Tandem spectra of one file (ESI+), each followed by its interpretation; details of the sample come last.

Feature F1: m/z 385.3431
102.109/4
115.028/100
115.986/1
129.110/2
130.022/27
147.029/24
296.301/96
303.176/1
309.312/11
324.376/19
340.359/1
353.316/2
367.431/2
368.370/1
Composition C22H45N2O3+; not identified further. A better scan would help confirm this. tR 585 s.

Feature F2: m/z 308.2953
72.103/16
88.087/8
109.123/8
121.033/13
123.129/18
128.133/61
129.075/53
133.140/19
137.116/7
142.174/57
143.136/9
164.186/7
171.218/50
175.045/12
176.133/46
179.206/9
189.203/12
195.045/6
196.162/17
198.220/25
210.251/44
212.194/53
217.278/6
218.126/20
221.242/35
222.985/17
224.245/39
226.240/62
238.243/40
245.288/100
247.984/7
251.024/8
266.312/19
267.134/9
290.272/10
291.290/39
Tentative composition C20H38NO+. Some main peaks are unassigned, so the spectrum may be mixed. tR 590 s.

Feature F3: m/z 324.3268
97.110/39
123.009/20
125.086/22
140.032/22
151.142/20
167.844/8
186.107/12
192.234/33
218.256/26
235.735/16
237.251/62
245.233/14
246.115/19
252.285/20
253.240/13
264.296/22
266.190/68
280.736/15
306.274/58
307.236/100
Tentative composition C21H42NO+. A better scan would help confirm this. Some main peaks are unassigned, so the spectrum may be mixed. tR 595 s.

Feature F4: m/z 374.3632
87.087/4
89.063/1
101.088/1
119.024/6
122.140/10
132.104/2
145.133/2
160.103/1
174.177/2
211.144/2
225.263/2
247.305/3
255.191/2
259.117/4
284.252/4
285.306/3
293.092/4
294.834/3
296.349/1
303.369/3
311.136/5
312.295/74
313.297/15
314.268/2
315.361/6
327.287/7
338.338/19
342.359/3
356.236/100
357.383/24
Tentative composition C22H48NO3+. Some main peaks are unassigned, so the spectrum may be mixed. tR 597 s.

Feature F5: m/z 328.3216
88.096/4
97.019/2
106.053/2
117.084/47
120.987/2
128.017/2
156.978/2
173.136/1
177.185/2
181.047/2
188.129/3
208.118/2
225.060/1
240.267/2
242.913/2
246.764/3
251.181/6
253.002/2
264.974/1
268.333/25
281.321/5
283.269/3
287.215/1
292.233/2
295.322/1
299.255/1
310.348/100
Tentative composition C20H42NO2+. Some main peaks are unassigned, so the spectrum may be mixed. tR 597 s.

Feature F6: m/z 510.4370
94.066/1
97.101/8 C7H13+
99.117/3
104.107/12
105.111/2
111.117/4
113.133/2
117.091/5 C6H13O2+
125.133/2
127.149/2
133.086/100
135.102/1
141.165/2
151.097/3
155.180/2
176.144/7 C12H18N+
177.113/29
184.073/4
195.124/7 C8H19O5+
211.243/3
221.140/2
239.150/6 C10H23O6+
240.099/4
283.176/17 C12H27O7+
299.294/3
316.917/1
343.131/9
493.413/6
[M+NH4]+ of C27H56O7; a weak lead is CCCCCCCCCCCCCCCOCCOCCOCCOCCOCCOCCO or something close to it. (p = 0.53). tR 598 s.
Chance of each structure for C27H56O7 [M+NH4]+: 27% CCCCCCCCCCCCCCCOCCOCCOCCOCCOCCOCCO | 73% something else

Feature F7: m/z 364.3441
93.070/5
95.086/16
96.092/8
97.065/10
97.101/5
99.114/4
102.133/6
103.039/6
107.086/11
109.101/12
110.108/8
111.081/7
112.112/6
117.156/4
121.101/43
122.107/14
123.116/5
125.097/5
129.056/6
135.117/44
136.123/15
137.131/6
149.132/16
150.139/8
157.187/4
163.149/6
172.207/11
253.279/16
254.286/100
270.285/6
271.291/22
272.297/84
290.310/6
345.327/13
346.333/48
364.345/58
Neutral losses: H2O to 346.333. By mass alone: 163.149 C12H19+, 149.132 C11H17+, 135.117 C10H15+, 121.101 C9H13+, 112.112 C7H14N+, 111.081 C7H11O+, 109.101 C8H13+, 107.086 C8H11+, 103.039 C4H7O3+, 97.101 C7H13+, 97.065 C6H9O+, 95.086 C7H11+, 93.070 C7H9+. tR 599 s.

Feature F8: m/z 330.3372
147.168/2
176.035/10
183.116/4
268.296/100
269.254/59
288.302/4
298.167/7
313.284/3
Tentative composition C20H44NO2+. Some main peaks are unassigned, so the spectrum may be mixed. tR 601 s.

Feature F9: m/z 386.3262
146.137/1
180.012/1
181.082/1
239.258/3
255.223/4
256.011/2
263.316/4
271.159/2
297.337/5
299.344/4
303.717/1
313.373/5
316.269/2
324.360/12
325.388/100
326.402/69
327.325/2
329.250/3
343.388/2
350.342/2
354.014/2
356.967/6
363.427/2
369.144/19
Tentative composition C22H44NO4+. A better scan would help confirm this. Some main peaks are unassigned, so the spectrum may be mixed. tR 601 s.

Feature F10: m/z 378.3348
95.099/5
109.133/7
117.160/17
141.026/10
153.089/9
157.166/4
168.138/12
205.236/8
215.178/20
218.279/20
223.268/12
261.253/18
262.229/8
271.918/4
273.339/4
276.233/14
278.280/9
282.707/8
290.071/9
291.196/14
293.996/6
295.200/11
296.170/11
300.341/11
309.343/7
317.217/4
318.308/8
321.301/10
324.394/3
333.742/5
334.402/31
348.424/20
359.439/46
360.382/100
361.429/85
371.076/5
Tentative composition C22H45NNaO2+. Another ion of the same compound would help confirm this. Some main peaks are unassigned, so the spectrum may be mixed. tR 602 s.

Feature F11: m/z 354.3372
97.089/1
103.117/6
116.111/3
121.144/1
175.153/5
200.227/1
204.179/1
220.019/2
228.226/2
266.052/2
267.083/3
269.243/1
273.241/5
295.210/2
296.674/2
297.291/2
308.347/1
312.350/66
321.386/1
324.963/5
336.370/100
Tentative composition C22H44NO2+. A better scan would help confirm this. Some main peaks are unassigned, so the spectrum may be mixed. tR 605 s.

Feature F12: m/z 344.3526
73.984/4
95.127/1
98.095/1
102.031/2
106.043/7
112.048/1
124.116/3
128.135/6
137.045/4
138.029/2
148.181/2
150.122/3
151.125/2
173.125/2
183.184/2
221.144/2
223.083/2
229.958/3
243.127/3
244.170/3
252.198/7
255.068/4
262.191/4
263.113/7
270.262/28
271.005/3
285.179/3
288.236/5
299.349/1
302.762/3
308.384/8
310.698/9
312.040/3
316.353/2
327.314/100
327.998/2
Tentative composition C21H46NO2+. tR 606 s.

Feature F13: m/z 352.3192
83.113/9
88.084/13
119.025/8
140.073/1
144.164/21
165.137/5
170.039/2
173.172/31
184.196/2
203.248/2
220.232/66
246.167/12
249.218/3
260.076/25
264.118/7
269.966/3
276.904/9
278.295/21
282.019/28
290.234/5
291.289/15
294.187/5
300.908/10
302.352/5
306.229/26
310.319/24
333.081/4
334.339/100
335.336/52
Composition C20H43NNaO2+; not identified further. Another ion of the same compound would help confirm this. Some main peaks are unassigned, so the spectrum may be mixed. tR 607 s.

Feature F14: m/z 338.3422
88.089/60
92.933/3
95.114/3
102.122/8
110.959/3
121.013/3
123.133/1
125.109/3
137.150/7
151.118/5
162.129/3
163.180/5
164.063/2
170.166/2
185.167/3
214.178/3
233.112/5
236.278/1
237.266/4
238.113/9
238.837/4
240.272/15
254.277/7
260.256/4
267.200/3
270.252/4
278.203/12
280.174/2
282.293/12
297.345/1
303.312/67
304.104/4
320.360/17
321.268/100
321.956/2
Tentative composition C22H44NO+. A better scan would help confirm this. Some main peaks are unassigned, so the spectrum may be mixed. tR 616 s.

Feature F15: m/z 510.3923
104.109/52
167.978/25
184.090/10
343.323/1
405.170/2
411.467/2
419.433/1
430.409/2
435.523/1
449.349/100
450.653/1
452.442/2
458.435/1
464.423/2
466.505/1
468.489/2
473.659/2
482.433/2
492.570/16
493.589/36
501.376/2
Tentative composition C26H57NO6P+. Some main peaks are unassigned, so the spectrum may be mixed. tR 618 s.

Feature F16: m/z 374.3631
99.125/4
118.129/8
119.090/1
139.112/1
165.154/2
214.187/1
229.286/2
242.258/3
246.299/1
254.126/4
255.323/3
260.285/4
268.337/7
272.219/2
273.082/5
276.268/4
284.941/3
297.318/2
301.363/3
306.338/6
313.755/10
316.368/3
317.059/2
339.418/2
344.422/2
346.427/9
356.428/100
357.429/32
Tentative composition C22H48NO3+. Some main peaks are unassigned, so the spectrum may be mixed. tR 618 s.

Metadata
Organism: Homo sapiens
Acquired on: LTQ Orbitrap Velos
Study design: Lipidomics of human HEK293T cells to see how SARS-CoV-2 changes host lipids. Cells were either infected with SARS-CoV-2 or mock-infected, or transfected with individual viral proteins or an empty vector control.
Strain: HEK293T
Time: 48 h
Material: cells
Treatment: viral protein N plasmid
Dataset: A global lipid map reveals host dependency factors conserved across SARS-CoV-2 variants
